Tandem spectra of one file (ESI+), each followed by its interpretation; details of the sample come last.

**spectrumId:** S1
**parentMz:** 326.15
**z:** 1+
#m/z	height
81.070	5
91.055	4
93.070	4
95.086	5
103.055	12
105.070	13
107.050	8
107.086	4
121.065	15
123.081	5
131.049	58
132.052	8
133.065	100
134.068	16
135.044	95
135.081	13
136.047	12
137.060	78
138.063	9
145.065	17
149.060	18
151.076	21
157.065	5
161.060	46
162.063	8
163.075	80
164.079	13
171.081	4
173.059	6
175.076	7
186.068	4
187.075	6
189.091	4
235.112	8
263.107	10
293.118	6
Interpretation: Fragments with one fitting formula: 105.070 C8H9+, 103.055 C8H7+, 81.070 C6H9+. No confident formula. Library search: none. Eluted at 233 s.

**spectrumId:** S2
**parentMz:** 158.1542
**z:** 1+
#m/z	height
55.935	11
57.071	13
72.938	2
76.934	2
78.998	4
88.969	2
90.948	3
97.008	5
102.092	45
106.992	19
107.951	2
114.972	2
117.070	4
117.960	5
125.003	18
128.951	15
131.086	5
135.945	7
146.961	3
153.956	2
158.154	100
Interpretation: Fragments with one fitting formula: 57.071 C4H9+. No confident formula. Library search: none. Eluted at 233 s.

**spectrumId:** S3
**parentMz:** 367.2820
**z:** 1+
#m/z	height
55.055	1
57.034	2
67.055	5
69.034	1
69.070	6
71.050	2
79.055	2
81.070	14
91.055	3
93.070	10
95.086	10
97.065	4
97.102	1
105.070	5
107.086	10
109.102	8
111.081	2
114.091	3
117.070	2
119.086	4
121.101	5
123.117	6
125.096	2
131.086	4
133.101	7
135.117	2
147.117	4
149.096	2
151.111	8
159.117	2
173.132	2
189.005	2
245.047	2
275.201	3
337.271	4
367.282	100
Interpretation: Fragments with one fitting formula: 109.102 C8H13+, 97.102 C7H13+, 81.070 C6H9+, 79.055 C6H7+, 69.070 C5H9+, 67.055 C5H7+, 57.034 C3H5O+, 55.055 C4H7+. No confident formula. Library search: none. Eluted at 234 s.

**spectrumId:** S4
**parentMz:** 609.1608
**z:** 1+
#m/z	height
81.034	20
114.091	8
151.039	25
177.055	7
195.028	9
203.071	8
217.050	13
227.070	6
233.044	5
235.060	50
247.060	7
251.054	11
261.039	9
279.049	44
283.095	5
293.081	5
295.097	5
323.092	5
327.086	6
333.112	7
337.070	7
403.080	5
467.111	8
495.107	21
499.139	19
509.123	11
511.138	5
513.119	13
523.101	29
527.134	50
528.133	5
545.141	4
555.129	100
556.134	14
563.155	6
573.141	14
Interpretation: No confident formula. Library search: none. Eluted at 236 s.

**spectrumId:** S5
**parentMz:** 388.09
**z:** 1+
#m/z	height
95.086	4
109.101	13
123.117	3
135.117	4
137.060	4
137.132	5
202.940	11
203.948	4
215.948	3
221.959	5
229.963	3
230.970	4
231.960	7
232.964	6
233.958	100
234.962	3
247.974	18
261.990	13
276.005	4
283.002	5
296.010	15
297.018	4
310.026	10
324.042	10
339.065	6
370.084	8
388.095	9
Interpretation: No confident formula. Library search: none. Eluted at 237 s.

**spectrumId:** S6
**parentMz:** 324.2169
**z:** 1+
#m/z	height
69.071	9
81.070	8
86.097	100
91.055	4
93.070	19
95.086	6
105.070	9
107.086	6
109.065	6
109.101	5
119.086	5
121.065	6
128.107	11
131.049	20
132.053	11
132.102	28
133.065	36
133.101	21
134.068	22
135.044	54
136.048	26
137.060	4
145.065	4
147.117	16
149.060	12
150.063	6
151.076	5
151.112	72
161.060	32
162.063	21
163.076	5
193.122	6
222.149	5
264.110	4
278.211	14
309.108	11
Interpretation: Fragments with one fitting formula: 107.086 C8H11+, 95.086 C7H11+, 86.097 C5H12N+, 81.070 C6H9+, 69.071 C5H9+. No confident formula. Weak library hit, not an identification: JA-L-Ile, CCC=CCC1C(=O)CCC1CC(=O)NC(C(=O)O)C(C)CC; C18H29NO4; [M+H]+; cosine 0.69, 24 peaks. Eluted at 237 s.

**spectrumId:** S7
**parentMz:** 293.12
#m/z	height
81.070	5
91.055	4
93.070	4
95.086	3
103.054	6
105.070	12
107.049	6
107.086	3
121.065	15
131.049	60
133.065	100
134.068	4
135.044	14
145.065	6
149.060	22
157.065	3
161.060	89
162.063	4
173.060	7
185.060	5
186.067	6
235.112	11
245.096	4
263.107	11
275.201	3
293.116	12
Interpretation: No confident formula. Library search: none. Eluted at 238 s.

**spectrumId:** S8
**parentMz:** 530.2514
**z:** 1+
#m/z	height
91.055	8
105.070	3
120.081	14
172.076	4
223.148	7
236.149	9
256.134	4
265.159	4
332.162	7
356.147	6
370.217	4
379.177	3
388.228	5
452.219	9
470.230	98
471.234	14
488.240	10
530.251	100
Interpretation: Fragments with one fitting formula: 91.055 C7H7+. No confident formula. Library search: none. Eluted at 239 s.

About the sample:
Sample origin: Euphorbiaceae
Mass spectrometer: Q-Exactive Plus
Study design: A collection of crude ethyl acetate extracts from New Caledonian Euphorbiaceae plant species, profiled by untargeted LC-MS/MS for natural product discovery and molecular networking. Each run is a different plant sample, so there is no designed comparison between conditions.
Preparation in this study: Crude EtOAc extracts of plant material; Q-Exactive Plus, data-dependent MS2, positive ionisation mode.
Method: Q-Exactive Plus, ddMS2, positive mode
Material: plant crude extract
Setting: New Caledonia
Extract: ethyl acetate
Dataset: New Caledonian Euphorbiaceae part1
